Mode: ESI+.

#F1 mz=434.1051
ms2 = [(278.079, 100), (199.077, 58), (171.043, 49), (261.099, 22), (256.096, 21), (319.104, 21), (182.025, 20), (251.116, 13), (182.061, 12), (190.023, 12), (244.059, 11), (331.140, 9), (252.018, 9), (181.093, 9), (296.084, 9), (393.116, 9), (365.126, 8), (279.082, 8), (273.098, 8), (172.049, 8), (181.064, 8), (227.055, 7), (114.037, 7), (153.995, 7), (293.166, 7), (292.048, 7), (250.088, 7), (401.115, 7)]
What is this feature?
Candidate ion formulas, none certain: C22H21NNaO5S+ (96% of fragment height); C19H20N3O7S+ (93% of fragment height). tR 380 s.

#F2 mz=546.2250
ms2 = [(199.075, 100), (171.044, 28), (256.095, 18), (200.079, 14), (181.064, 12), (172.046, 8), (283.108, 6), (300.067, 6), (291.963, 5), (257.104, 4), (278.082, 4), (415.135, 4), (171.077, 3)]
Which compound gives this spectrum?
Best ion formula, uncertain: C27H36N3O7S+. tR 380 s.

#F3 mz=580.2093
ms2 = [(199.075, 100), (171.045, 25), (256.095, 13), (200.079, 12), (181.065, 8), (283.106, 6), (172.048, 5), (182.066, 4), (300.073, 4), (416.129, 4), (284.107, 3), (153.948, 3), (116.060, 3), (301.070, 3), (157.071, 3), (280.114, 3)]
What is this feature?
Best ion formula, uncertain: C30H34N3O7S+. tR 388 s.

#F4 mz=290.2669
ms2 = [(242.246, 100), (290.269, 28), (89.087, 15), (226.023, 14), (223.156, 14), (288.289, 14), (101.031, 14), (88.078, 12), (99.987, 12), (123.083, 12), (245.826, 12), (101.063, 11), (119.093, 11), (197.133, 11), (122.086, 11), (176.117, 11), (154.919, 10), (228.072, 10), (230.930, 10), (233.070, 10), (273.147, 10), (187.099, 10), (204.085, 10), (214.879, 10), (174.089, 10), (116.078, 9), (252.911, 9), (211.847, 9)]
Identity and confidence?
Best ion formula, uncertain: C16H36NO3+. This scan alone may not settle the call. Much of the strong signal is not assigned to this ion. tR 388 s.

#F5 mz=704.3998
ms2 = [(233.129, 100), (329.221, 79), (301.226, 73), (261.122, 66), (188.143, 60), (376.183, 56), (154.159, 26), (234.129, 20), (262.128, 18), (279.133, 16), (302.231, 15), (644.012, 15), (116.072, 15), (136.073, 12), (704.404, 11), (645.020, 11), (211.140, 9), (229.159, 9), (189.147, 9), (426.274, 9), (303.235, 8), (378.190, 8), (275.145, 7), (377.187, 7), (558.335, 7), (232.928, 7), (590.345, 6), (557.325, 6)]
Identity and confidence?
Ion C39H54N5O7+, likely [M+H]+ of C39H53N5O7; structure open. tR 391 s.

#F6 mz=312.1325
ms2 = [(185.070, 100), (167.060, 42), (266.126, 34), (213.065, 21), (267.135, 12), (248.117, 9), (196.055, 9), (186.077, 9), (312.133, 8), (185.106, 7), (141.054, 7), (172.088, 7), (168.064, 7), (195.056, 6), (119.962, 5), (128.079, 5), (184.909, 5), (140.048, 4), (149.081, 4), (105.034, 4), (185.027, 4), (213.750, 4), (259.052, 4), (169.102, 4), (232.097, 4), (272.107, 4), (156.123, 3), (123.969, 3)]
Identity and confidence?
Mass differences fit CH2O2 to 266.126. [M+H]+ of C17H17N3O3; best candidate, uncertain: CC(C)C(NC(=O)c1cc2c(cn1)[nH]c1ccccc12)C(=O)O. tR 404 s.
Candidates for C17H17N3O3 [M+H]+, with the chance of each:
- CC(C)C(NC(=O)c1cc2c(cn1)[nH]c1ccccc12)C(=O)O, p=54%
- CC(C)C(NC(=O)c1nccc2c1[nH]c1ccccc12)C(=O)O (in silico), p=5%
- other, p=41%

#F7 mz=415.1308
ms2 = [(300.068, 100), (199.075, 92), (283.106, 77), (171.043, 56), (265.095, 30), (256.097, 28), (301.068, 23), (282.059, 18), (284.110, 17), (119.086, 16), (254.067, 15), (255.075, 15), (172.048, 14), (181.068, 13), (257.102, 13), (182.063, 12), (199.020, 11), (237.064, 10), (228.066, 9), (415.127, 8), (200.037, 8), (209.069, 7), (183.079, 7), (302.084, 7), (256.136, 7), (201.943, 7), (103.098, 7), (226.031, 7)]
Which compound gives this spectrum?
[M+H]+ of C21H22N2O5S; probably nafcillin, CCOc1ccc2ccccc2c1C(O)=NC1C(=O)N2C1SC(C)(C)C2C(=O)O or a near isomer. tR 407 s.
Candidates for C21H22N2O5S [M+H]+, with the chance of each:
- nafcillin, CCOc1ccc2ccccc2c1C(O)=NC1C(=O)N2C1SC(C)(C)C2C(=O)O, p=24%
- CCOc1ccc2ccccc2c1NC(=O)C1C(=O)N2C1SC(C)(C)C2C(=O)O, p=11%
- other, p=65%

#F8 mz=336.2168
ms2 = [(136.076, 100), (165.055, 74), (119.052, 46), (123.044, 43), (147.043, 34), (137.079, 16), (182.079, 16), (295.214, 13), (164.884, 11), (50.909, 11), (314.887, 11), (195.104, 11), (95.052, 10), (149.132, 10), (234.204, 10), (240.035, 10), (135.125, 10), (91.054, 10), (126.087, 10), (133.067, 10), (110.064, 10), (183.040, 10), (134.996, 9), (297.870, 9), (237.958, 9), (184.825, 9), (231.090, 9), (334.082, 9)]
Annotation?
[M+H]+ of C19H29NO4; probably C10:0 N-Acyl Tyrosine, CCCCCCCCCC(=O)NC(Cc1ccc(O)cc1)C(=O)O or a near isomer. tR 407 s.
Candidates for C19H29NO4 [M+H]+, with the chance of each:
- C10:0 N-Acyl Tyrosine, CCCCCCCCCC(=O)NC(Cc1ccc(O)cc1)C(=O)O, p=35%
- other, p=65%

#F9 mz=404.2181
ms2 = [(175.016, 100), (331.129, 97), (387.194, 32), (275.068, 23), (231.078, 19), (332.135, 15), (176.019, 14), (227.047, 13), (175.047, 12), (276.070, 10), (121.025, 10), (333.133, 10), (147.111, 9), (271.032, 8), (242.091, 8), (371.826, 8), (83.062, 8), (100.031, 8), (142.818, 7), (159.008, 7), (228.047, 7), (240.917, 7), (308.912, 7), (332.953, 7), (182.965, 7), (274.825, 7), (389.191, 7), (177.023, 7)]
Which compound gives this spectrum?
Mass differences fit NH3 to 387.194. Best ion formula, uncertain: C19H35NO6P+. tR 417 s.
Candidates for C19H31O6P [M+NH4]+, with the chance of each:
- CC(C)(C)c1ccc(OP2(=O)OCC(CO)(CO)CO2)c(C(C)(C)C)c1 (in silico), p=16%
- other, p=84%

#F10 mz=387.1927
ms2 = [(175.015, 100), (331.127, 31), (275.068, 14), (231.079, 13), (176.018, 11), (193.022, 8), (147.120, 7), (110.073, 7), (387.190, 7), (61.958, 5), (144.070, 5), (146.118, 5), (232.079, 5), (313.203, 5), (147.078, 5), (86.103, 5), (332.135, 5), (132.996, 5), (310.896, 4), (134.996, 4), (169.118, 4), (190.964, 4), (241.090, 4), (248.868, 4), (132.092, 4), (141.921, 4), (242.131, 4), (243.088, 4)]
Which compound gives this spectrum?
Best ion formula, uncertain: C21H27N2O5+. Another ion of the same compound would help confirm this. tR 418 s.

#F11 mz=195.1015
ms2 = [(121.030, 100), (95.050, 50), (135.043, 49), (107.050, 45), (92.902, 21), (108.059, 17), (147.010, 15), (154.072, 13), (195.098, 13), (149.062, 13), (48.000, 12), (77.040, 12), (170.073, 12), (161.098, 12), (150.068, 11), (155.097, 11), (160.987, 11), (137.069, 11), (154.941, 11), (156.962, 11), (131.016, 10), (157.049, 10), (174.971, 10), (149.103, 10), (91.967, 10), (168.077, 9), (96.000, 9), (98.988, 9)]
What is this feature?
Ion C11H15O3+, likely [M+H]+ of C11H14O3; structure open. tR 420 s.

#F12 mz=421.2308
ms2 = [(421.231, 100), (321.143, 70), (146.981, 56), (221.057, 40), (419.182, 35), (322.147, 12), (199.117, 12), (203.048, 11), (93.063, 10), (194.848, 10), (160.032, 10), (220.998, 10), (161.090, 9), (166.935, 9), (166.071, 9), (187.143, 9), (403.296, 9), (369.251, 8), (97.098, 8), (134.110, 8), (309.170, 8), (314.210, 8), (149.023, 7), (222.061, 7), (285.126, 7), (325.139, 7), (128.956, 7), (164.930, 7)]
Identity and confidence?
[M+Na]+ of C18H39O7P; best candidate, uncertain: Tri(butoxyethyl)phosphate, CCCCOCCOP(=O)(OCCOCCCC)OCCOCCCC. tR 463 s.

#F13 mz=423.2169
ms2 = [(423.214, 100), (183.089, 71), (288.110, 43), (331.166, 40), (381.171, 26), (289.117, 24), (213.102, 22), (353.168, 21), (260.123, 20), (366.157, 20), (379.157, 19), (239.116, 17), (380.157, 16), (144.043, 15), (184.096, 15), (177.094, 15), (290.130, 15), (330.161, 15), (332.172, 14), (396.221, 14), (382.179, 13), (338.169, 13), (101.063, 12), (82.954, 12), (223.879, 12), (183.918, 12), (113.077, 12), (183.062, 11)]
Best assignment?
Mass differences fit C3H6 to 381.171. Candidate ion formulas, none certain: C18H35N2O7S+ (92% of fragment height). tR 479 s.

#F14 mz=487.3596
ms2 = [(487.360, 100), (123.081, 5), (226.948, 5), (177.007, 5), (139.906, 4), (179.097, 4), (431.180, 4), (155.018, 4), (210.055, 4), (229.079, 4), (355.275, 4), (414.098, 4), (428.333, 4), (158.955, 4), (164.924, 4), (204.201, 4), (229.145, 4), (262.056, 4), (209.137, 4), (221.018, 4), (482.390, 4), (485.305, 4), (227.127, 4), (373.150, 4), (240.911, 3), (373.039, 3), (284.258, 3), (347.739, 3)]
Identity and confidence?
Best ion formula, uncertain: C25H52NaO7+. Another ion of the same compound would help confirm this. tR 489 s.

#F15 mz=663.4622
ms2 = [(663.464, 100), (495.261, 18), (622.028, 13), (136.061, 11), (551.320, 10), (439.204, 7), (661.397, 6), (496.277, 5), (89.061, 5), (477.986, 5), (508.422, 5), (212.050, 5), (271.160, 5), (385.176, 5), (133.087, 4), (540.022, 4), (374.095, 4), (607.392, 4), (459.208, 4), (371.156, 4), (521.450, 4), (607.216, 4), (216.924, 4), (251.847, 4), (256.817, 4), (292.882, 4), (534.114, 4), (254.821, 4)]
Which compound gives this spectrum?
Best ion formula, uncertain: C33H68NaO11+. Another ion of the same compound would help confirm this. tR 491 s.

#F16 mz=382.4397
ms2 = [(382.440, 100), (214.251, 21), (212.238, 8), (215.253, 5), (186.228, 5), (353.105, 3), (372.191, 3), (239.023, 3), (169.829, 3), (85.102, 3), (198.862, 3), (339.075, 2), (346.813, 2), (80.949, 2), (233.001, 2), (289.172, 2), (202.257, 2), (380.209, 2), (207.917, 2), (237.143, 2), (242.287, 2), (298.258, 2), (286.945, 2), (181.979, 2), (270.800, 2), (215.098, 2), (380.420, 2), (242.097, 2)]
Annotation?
Best ion formula, uncertain: C26H56N+. tR 497 s.

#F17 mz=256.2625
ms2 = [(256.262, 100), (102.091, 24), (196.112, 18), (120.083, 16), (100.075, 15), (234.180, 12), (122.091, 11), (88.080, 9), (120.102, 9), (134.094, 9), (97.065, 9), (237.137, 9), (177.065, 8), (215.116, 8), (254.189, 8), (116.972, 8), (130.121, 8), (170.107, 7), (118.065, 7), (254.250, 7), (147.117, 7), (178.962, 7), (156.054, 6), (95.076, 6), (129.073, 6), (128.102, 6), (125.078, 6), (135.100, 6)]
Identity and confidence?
Best ion formula, uncertain: C16H34NO+. This scan alone may not settle the call. tR 498 s.

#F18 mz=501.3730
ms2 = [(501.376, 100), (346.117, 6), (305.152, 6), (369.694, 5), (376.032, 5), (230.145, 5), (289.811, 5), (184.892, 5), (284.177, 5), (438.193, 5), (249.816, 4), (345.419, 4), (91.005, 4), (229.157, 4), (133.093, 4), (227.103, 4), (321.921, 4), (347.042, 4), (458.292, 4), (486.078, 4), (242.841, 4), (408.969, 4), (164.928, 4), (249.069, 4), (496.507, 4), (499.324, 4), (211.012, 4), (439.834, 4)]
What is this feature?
Best ion formula, uncertain: C26H54NaO7+. Another ion of the same compound would help confirm this. tR 505 s.

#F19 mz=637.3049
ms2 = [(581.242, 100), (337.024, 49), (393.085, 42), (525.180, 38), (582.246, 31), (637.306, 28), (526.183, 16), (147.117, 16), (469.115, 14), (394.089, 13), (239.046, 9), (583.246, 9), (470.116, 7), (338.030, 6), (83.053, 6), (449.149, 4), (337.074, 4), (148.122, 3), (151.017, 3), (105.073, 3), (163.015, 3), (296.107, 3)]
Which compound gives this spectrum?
Mass differences fit C4H8 to 581.242. Best ion formula, uncertain: C33H51O8P2+. tR 508 s.

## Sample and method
Source: Staphylococcus aureus
MS platform: maxis
Preparation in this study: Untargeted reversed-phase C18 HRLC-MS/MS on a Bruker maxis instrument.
Study design: Untargeted metabolomics of two growth media, cation-adjusted Mueller-Hinton broth and RPMI, each with or without Staphylococcus aureus. The design compares culture against medium-only controls in each medium.
Sample metadata: medium: CA-MHB
Title: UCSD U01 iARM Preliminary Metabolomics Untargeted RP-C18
Tags: UCSD U01
